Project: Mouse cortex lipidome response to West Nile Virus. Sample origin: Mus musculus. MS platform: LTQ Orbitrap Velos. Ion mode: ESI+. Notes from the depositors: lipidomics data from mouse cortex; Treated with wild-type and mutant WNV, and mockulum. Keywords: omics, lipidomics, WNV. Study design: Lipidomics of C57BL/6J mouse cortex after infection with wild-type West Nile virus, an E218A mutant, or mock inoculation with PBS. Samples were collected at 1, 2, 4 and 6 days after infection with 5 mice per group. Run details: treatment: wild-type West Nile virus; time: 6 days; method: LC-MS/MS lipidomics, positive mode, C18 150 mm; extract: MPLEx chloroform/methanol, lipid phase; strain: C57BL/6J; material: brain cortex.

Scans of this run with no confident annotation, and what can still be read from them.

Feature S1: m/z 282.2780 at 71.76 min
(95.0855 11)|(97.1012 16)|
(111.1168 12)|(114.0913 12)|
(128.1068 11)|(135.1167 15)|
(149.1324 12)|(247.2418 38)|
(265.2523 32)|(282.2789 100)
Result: A weak lead: FA 18:1 amide, C18H35NO, [M+H]+. Estimated probability 0.50.
Peak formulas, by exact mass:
  95.0855 C7H11+
  97.1012 C7H13+
  111.1168 C8H15+
  114.0913 C6H12NO+
  128.1068 C7H14NO+
  135.1167 C10H15+
  149.1324 C11H17+
  247.2418 C18H31+
  265.2523 C18H33O+
  282.2789 precursor

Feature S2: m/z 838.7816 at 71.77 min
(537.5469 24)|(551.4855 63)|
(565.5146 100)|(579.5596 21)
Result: Composition C52H104NO6+; not identified further.

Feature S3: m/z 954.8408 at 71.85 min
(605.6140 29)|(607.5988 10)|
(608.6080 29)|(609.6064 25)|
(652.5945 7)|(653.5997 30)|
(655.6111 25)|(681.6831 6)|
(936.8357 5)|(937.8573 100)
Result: Composition C61H112NO6+; not identified further. This scan alone may not settle the call.

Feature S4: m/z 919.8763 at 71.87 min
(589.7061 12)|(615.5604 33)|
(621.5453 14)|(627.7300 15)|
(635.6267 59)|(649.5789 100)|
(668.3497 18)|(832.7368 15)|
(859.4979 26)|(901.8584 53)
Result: Ion formula probably C58H115N2O5+. This scan alone may not settle the call.

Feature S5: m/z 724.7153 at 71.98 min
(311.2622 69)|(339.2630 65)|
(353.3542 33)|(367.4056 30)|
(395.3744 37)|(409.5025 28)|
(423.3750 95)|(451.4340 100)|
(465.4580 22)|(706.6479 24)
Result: Ion formula probably C46H94NO4+. This scan alone may not settle the call.

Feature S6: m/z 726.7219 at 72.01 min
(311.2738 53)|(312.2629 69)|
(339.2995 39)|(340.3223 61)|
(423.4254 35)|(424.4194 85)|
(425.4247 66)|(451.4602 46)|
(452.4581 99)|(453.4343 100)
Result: Ion formula probably C46H94NO4+. What was isolated is the M+2 isotope of that ion.

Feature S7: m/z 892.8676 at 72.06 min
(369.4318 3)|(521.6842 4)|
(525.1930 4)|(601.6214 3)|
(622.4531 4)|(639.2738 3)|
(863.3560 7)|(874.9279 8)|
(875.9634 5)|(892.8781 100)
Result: Ion formula probably C57H114NO5+. This scan alone may not settle the call.

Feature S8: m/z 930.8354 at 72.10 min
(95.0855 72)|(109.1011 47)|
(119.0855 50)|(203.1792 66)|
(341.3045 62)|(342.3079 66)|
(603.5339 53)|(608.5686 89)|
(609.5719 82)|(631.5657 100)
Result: Ion formula probably C59H110NO6+.

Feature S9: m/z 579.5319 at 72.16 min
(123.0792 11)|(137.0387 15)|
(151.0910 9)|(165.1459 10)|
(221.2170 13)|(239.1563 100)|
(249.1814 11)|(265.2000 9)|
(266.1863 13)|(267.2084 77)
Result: Composition C37H71O4+; not identified further. This scan alone may not settle the call.

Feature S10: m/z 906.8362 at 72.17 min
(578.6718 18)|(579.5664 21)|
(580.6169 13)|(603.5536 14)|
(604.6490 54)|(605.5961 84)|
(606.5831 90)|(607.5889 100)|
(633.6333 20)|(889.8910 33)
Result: Composition C57H110NO6+; not identified further. Likely class: Glycerolipids. What was isolated is the M+2 isotope of that ion. Estimated probability 0.92.

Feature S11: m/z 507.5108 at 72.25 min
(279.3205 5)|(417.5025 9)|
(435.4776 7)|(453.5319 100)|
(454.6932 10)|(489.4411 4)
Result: Ion formula probably C34H67O2+. This scan alone may not settle the call. Much of the strong signal is not assigned to this ion.

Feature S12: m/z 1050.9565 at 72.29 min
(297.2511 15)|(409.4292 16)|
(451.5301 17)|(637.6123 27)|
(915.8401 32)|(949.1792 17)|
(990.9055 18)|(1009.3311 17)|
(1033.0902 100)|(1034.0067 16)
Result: Ion formula probably C65H128NO8+. This scan alone may not settle the call.

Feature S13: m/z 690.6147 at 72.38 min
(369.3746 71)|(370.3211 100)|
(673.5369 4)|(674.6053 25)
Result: Ion formula probably C47H80NO2+. This scan alone may not settle the call. Estimated probability 0.69.
Peak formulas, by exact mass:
  370.3211 C26H42O+•

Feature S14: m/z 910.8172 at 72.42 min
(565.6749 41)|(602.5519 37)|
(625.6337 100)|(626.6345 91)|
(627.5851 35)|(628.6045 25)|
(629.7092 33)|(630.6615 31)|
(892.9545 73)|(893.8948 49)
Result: Ion formula probably C59H108NO5+. This scan alone may not settle the call.

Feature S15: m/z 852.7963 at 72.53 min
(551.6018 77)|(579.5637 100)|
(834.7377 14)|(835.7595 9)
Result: Ion formula probably C53H106NO6+. This scan alone may not settle the call.

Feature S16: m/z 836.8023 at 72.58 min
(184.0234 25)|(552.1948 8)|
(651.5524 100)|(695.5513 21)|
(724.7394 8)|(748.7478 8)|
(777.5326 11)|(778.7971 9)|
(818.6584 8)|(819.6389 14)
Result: Ion formula probably C53H106NO5+.

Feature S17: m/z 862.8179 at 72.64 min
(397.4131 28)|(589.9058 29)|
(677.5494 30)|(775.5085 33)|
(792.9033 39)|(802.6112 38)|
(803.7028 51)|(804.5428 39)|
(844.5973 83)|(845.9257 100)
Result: Ion formula probably C55H108NO5+. This scan alone may not settle the call.

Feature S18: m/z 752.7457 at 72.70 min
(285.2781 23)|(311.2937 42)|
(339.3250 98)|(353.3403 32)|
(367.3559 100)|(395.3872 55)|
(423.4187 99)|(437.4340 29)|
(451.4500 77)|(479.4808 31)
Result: Likely formula C48H94O4 ([M+NH4]+, ion C48H98NO4+). Estimated probability 0.70.
Peak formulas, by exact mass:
  285.2781 C18H37O2+
  311.2937 C20H39O2+
  339.3250 C22H43O2+
  353.3403 C23H45O2+
  367.3559 C24H47O2+
  395.3872 C26H51O2+
  423.4187 C28H55O2+
  437.4340 C29H57O2+
  451.4500 C30H59O2+
  479.4808 C32H63O2+

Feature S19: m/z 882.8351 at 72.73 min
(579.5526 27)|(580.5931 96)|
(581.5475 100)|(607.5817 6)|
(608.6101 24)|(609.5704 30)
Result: Ion formula probably C55H110NO6+. What was isolated is the M+2 isotope of that ion. Estimated probability 0.74.

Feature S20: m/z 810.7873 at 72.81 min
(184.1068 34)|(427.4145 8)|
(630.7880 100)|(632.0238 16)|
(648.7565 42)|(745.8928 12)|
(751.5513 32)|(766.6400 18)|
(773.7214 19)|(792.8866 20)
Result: Ion formula probably C51H104NO5+. This scan alone may not settle the call.

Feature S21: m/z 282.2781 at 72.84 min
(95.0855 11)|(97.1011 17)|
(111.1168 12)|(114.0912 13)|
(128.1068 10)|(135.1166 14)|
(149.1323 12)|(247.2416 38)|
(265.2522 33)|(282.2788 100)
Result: A weak lead: FA 18:1 amide, C18H35NO, [M+H]+. Estimated probability 0.50.
Peak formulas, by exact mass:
  95.0855 C7H11+
  97.1011 C7H13+
  111.1168 C8H15+
  114.0912 C6H12NO+
  128.1068 C7H14NO+
  135.1166 C10H15+
  149.1323 C11H17+
  247.2416 C18H31+
  265.2522 C18H33O+
  282.2788 precursor

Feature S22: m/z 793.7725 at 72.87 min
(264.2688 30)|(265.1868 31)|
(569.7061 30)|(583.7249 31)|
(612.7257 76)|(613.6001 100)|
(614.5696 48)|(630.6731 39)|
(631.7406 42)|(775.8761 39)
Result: Ion formula probably C50H101N2O4+. This scan alone may not settle the call.

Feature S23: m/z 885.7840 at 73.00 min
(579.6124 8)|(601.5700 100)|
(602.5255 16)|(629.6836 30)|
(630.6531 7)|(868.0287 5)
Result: Composition C55H106NaO6+; not identified further. This scan alone may not settle the call.

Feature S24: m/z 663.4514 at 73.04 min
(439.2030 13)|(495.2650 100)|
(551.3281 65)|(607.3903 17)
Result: Likely Tris(2,4-di-tert-butylphenyl)phosphate, CC(C)(C)c1ccc(OP(=O)(Oc2ccc(C(C)(C)C)cc2C(C)(C)C)Oc2ccc(C(C)(C)C)cc2C(C)(C)C)c(C(C)(C)C)c1 (C42H63O4P, [M+H]+). Likely class: Organic phosphoric acids and derivatives. Estimated probability 0.80.
Chance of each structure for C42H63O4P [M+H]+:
  Tris(2,4-di-tert-butylphenyl)phosphate, CC(C)(C)c1ccc(OP(=O)(Oc2ccc(C(C)(C)C)cc2C(C)(C)C)Oc2ccc(C(C)(C)C)cc2C(C)(C)C)c(C(C)(C)C)c1 (0.80)
  tris(3,5-ditert-butylphenyl) phosphate, CC(C)(C)c1cc(OP(=O)(Oc2cc(C(C)(C)C)cc(C(C)(C)C)c2)Oc2cc(C(C)(C)C)cc(C(C)(C)C)c2)cc(C(C)(C)C)c1 (0.04)
  not listed (0.16)
Peak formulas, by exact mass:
  439.2030 C26H32O4P+
  495.2650 C30H40O4P+
  551.3281 C34H48O4P+
  607.3903 C38H56O4P+

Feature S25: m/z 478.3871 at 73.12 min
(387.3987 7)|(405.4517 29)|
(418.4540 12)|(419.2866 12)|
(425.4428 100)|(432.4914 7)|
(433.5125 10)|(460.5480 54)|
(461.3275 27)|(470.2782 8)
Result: Ion formula probably C29H52NO4+. This scan alone may not settle the call. Much of the strong signal is not assigned to this ion.

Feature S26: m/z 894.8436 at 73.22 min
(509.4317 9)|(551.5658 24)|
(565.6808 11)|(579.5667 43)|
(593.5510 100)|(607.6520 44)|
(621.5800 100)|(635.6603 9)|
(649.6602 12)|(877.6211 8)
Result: Likely formula C56H108O6 ([M+NH4]+, ion C56H112NO6+). Likely class: Glycerolipids. Estimated probability 0.81.
Peak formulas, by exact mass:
  593.5510 C38H73O4+
  621.5800 C40H77O4+

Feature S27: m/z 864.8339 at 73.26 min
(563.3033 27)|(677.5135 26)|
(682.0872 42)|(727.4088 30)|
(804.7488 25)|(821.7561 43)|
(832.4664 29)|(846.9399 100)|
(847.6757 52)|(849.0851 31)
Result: Ion formula probably C55H110NO5+. This scan alone may not settle the call.

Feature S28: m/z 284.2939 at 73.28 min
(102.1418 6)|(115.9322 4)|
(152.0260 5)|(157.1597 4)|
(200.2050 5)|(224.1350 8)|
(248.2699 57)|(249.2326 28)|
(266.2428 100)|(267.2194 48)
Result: Ion formula probably C18H38NO+.

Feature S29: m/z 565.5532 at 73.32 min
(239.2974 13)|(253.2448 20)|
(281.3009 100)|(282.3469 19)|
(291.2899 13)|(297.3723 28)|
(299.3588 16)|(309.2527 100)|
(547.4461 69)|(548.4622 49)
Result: Ion formula probably C37H73O3+. This scan alone may not settle the call. Much of the strong signal is not assigned to this ion.

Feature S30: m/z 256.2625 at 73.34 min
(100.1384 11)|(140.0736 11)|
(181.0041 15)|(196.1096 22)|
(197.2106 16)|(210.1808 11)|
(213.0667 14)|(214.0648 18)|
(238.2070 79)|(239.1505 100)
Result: Ion formula probably C16H34NO+. Much of the strong signal is not assigned to this ion.
